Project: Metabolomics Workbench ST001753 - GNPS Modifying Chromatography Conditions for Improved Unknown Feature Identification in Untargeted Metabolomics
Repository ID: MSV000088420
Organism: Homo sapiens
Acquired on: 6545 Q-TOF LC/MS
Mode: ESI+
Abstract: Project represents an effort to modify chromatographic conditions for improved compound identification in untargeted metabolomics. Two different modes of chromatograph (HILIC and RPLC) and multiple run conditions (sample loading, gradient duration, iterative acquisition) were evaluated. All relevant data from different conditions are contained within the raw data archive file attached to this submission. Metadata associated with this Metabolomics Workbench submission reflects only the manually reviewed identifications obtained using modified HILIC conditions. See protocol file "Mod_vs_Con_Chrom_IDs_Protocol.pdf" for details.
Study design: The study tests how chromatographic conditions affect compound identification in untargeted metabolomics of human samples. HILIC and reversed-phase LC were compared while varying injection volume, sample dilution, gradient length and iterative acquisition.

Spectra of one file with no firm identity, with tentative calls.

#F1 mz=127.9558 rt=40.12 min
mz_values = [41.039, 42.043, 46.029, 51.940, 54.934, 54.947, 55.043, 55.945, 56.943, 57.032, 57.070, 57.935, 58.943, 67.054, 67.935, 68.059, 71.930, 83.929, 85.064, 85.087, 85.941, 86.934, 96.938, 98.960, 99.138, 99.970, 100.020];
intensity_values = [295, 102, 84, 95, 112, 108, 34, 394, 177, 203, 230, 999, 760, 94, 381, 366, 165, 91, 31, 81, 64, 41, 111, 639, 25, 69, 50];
Likely inorganic or metal-containing ion. (p = 0.80)

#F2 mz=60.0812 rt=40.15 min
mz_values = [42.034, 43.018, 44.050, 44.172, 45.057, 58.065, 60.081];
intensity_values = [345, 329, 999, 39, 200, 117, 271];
Composition C3H10N+; not identified further. May be an in-source fragment. (p = 0.98).
Fragment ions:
  60.081 C3H10N+ (precursor)
  44.050 C2H6N+

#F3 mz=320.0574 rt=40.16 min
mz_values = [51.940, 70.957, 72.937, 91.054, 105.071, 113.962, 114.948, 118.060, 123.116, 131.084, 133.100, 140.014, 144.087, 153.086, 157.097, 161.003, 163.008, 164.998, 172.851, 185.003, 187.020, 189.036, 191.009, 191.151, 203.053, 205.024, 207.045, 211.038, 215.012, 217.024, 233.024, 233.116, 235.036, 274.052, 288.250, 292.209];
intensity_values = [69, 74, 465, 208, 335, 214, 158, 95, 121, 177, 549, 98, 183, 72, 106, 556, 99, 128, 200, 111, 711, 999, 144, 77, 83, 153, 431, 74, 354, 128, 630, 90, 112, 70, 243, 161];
Fragments with one fitting formula: 105.071 C8H9+, 91.054 C7H7+.

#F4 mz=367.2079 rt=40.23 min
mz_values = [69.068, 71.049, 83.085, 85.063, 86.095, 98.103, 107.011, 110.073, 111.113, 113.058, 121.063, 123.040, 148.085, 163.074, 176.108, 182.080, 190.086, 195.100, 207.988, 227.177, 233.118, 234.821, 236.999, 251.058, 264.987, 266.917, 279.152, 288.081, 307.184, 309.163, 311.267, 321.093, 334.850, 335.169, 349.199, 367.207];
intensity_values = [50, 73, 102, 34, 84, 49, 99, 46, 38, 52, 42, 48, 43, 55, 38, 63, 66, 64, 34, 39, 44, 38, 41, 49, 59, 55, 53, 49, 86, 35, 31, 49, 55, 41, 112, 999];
Precursor loses H2O to 349.199. Fragments with one fitting formula: 86.095 C5H12N+, 83.085 C6H11+.

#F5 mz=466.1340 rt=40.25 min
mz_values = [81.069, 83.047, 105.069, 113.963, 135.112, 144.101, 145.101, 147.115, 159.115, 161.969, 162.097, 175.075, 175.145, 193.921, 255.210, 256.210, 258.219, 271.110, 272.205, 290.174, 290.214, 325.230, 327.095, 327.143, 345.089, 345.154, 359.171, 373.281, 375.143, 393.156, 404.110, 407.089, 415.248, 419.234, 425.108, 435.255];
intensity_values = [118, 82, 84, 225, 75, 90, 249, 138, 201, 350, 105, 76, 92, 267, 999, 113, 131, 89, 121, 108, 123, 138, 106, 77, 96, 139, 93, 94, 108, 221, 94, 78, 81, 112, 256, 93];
Fragments with one fitting formula: 145.101 C11H13+, 135.112 C5H15N2O2+.

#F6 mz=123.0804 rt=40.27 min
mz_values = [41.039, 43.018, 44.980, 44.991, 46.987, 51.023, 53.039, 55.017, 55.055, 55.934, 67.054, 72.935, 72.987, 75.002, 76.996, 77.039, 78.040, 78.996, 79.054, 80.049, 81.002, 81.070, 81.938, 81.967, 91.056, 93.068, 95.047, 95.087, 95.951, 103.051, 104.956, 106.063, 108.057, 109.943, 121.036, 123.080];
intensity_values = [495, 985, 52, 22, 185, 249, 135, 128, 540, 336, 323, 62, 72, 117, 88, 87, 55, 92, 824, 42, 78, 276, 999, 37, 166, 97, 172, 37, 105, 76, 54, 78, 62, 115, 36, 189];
Likely formula C8H10O ([M+H]+, ion C8H11O+). (p = 0.77).
Fragment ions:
  123.080 C8H11O+ (precursor)
  81.070 C6H9+
  79.054 C6H7+
  77.039 C6H5+
  67.054 C5H7+
  55.055 C4H7+
  55.017 C3H3O+
  53.039 C4H5+
  51.023 C4H3+
  43.018 C2H3O+
  41.039 C3H5+

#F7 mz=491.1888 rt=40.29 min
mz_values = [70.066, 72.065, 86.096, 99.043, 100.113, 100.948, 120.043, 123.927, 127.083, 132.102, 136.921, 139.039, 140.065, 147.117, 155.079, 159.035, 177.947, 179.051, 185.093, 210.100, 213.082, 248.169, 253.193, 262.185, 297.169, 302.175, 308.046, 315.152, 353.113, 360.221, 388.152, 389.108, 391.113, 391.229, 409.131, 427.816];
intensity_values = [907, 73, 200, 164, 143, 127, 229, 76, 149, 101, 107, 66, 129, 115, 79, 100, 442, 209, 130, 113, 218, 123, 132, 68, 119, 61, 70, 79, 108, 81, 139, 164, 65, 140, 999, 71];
Fragments with one fitting formula: 147.117 C11H15+, 100.113 C6H14N+, 86.096 C5H12N+, 70.066 C4H8N+.

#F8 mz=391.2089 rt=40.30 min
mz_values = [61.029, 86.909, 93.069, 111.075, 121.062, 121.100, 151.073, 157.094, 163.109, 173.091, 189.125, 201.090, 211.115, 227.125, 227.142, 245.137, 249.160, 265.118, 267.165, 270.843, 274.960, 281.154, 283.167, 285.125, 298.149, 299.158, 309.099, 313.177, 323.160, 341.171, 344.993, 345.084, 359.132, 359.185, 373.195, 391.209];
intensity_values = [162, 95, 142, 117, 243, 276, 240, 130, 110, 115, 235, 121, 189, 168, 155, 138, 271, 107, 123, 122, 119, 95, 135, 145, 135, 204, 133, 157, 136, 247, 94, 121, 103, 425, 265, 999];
Fragments with one fitting formula: 61.029 C2H5O2+.

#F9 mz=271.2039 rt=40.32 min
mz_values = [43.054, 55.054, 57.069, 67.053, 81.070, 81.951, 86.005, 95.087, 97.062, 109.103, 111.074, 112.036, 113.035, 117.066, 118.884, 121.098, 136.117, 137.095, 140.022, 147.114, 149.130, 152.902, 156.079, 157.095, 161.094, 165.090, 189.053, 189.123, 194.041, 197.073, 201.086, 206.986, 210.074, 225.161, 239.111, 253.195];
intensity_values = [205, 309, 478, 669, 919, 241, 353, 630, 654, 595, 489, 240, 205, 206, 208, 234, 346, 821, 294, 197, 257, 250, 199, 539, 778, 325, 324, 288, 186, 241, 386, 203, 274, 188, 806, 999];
Precursor loses C2H6O to 225.161. Formula candidates: C19H27O+ (28% of fragment height). If C19H27O+: assigned ions: 253.195 C19H25+, 137.095 C9H13O+, 81.070 C6H9+, 57.069 C4H9+, 55.054 C4H7+, 43.054 C3H7+.

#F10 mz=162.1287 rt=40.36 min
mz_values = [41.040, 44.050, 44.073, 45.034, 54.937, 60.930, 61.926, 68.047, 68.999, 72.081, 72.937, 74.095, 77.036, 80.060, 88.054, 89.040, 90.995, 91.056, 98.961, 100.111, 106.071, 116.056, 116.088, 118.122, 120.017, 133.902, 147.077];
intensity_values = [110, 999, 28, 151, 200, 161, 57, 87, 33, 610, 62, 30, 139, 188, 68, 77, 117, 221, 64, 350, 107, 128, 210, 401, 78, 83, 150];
Fragments with one fitting formula: 100.111 C6H14N+, 44.050 C2H6N+.

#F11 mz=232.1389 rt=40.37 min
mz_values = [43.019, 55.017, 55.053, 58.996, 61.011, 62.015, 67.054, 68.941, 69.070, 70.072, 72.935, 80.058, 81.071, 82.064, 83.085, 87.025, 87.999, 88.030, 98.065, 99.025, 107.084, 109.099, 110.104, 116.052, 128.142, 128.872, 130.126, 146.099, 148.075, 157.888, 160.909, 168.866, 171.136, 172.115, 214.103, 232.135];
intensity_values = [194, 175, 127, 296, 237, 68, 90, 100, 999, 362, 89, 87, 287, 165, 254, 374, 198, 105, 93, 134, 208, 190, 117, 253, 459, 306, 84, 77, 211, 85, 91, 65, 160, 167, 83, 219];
Fragments with one fitting formula: 43.019 C2H3O+.

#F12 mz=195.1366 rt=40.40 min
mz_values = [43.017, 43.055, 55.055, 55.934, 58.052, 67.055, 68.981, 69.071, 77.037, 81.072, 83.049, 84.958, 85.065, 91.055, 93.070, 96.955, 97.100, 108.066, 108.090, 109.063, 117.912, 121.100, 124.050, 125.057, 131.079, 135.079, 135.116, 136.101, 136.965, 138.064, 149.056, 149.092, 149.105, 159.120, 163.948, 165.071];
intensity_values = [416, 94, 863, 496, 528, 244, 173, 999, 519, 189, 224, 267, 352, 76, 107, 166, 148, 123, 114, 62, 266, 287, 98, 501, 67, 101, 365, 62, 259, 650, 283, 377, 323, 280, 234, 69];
Tentative composition C12H19O2+. Much of the strong signal is not assigned to this ion.

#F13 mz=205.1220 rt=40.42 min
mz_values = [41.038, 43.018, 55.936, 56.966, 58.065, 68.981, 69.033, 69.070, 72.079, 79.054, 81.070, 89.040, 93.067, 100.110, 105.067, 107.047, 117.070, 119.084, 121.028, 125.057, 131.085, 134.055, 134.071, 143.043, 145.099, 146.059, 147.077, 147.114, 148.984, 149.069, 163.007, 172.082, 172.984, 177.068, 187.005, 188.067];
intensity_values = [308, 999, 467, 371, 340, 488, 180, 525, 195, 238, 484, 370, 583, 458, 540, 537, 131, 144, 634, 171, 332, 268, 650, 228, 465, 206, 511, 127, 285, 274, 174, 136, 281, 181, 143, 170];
Composition C13H17O2+; not identified further. Much of the strong signal is not assigned to this ion.

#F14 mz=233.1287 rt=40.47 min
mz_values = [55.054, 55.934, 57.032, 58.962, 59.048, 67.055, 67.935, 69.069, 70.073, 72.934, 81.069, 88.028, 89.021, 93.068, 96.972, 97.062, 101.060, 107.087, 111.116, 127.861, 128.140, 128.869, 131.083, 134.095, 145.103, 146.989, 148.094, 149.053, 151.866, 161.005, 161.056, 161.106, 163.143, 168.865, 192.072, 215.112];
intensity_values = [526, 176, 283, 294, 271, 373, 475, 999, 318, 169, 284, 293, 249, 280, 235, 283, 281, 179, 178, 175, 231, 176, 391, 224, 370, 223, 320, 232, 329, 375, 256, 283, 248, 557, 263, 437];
Fragments with one fitting formula: 111.116 C8H15+, 81.069 C6H9+, 69.069 C5H9+, 67.055 C5H7+, 57.032 C3H5O+, 55.054 C4H7+.

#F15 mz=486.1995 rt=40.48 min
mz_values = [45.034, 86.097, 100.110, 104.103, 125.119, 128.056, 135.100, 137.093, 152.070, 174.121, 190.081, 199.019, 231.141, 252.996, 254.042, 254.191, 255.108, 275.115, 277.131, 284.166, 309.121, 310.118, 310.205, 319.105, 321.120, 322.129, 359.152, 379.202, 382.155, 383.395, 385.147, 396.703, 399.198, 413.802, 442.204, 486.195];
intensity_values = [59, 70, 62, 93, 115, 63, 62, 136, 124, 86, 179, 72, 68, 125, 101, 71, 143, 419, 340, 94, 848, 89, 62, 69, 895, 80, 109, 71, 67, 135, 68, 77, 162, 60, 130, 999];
Fragments with one fitting formula: 86.097 C5H12N+, 45.034 C2H5O+.
